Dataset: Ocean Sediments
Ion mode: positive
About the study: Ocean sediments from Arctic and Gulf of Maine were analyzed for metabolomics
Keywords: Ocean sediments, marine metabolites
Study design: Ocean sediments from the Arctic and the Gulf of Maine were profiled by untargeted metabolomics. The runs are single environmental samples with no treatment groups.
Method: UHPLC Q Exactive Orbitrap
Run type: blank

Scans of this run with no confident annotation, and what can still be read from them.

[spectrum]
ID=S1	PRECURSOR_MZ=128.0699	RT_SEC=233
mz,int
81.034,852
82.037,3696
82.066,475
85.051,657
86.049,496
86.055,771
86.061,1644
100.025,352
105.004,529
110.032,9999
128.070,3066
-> Mass differences fit C2H2O to 86.061. By mass alone: 86.061 C4H8NO+, 81.034 C5H5O+.

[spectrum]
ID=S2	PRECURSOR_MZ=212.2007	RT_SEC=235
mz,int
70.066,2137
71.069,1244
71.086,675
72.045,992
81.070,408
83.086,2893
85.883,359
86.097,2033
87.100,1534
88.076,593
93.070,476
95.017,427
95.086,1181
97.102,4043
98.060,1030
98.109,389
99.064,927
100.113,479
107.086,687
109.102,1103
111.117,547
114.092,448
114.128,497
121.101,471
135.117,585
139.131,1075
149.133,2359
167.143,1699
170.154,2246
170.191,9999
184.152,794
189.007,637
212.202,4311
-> C13H26NO+; most likely C13H25NO as [M+H]+. No structure assigned.
Candidates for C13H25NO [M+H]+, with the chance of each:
- N-undec-10-enylacetamide, C=CCCCCCCCCCNC(C)=O: 0.13
- not listed: 0.87
Peak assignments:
- 70.066 = C4H8N+ (C9H18O lost)
- 71.086 = C5H11+ (C8H15NO lost)
- 72.045 = C3H6NO+ (C10H20 lost)
- 81.070 = C6H9+ (C7H17NO lost)
- 83.086 = C6H11+ (C7H15NO lost)
- 86.097 = C5H12N+ (C8H14O lost)
- 88.076 = C4H10NO+ (C9H16 lost)
- 93.070 = C7H9+ (C6H17NO lost)
- 95.086 = C7H11+ (C6H15NO lost)
- 97.102 = C7H13+ (C6H13NO lost)
- 98.060 = C5H8NO+ (C8H18 lost)
- 100.113 = C6H14N+ (C7H12O lost)
- 107.086 = C8H11+ (C5H15NO lost)
- 109.102 = C8H13+ (C5H13NO lost)
- 111.117 = C8H15+ (C5H11NO lost)
- 114.092 = C6H12NO+ (C7H14 lost)
- 114.128 = C7H16N+ (C6H10O lost)
- 135.117 = C10H15+ (C3H11NO lost)
- 149.133 = C11H17+ (C2H9NO lost)
- 167.143 = C11H19O+ (C2H7N lost)
- 170.154 = C10H20NO+ (C3H6 lost)
- 170.191 = C11H24N+ (C2H2O lost)
- 212.202 = C13H26NO+ (precursor)

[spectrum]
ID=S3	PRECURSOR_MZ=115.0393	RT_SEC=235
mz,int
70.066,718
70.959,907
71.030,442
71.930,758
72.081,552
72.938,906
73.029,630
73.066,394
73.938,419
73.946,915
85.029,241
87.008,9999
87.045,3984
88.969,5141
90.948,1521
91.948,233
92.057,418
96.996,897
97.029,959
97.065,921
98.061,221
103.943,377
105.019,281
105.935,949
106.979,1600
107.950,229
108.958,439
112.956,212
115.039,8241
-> C5H7O3+; most likely C5H6O3 as [M+H]+. No structure assigned. This scan alone may not settle the call.
Peak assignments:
- 73.029 = C3H5O2+ (C2H2O lost)
- 87.008 = C3H3O3+ (C2H4 lost)
- 87.045 = C4H7O2+ (CO lost)
- 97.029 = C5H5O2+ (H2O lost)
- 115.039 = C5H7O3+ (precursor)

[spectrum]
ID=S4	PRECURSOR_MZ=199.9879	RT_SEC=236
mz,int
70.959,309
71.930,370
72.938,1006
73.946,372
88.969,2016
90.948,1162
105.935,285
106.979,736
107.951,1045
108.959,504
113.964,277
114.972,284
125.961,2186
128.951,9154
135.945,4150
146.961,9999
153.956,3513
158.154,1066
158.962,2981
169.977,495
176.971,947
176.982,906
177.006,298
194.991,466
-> Likely inorganic or metal-containing ion.

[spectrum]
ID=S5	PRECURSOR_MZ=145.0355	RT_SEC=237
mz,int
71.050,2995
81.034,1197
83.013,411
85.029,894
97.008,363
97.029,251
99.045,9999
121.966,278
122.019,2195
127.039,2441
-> By mass alone: 99.045 C5H7O2+.

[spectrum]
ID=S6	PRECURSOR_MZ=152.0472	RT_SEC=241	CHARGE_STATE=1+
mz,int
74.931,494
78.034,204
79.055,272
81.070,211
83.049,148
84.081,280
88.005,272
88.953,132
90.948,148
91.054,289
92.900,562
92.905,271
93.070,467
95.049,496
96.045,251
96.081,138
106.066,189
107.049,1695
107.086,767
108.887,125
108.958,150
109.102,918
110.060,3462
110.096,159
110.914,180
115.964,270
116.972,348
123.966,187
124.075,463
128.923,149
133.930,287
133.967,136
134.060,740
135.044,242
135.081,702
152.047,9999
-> By mass alone: 107.049 C7H7O+, 96.045 C5H6NO+, 95.049 C6H7O+, 91.054 C7H7+, 84.081 C5H10N+, 79.055 C6H7+, 78.034 C5H4N+.

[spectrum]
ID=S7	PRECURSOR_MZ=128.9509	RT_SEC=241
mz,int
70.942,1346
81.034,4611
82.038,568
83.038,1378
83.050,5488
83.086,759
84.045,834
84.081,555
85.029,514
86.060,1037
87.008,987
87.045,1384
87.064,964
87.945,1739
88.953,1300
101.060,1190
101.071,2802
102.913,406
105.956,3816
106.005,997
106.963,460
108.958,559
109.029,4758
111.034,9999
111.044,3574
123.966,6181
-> Not annotated.

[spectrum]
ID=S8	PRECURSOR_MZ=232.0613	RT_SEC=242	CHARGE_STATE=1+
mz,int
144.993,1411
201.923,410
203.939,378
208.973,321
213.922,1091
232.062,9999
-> 3[N-Morpholino]propane sulfonic acid, O=S(=O)(O)CCCN1CCOCC1 or a close isomer (C7H15NO4S, [M+Na]+).

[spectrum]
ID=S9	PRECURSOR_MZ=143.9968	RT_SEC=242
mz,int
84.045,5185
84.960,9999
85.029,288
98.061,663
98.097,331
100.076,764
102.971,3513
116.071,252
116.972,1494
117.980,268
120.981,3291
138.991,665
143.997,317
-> No confident match or formula.

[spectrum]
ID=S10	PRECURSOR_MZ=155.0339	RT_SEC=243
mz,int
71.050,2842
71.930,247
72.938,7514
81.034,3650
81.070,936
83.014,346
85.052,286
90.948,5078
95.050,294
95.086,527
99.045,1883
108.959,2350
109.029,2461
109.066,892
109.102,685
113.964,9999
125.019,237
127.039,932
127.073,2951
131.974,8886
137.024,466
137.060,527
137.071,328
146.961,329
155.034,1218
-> Ion formula C7H7O4+; adduct and structure open. This scan alone may not settle the call. Much of the strong signal is not assigned to this ion.

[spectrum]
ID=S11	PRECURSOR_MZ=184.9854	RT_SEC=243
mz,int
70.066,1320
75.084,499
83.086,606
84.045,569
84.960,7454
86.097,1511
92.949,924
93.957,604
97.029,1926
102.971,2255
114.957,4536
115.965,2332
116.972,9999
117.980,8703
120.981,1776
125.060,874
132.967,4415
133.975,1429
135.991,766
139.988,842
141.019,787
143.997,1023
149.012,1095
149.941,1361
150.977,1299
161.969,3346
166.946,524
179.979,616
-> Likely inorganic or metal-containing ion.

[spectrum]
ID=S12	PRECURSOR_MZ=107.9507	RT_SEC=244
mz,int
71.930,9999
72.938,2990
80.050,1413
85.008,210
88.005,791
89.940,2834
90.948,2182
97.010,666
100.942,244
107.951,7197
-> Likely inorganic or metal-containing ion.

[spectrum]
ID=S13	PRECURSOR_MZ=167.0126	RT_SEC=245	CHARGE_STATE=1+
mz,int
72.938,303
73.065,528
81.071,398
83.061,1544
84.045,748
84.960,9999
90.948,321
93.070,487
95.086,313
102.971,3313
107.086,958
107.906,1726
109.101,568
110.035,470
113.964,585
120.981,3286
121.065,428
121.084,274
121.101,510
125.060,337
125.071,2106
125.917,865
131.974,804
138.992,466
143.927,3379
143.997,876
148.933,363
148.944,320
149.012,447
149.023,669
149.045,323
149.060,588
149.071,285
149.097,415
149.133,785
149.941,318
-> No annotation.

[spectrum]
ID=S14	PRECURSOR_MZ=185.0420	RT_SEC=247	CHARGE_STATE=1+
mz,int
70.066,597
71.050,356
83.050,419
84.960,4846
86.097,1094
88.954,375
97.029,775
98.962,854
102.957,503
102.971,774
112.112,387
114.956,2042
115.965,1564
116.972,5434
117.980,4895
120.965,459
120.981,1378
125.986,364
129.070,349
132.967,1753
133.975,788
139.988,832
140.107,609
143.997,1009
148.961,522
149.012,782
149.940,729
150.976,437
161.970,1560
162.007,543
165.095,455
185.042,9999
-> Likely inorganic or metal-containing ion.

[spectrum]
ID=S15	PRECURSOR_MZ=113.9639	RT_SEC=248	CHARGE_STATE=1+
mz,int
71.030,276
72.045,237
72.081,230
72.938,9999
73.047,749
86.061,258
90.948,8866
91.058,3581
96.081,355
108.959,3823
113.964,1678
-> Likely iron adduct ion: FeC2H4NO+.

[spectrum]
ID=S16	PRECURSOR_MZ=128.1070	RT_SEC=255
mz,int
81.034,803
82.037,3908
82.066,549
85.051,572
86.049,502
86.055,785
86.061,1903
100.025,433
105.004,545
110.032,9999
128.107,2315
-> Ion formula probably C7H14NO+. Much of the strong signal is not assigned to this ion.
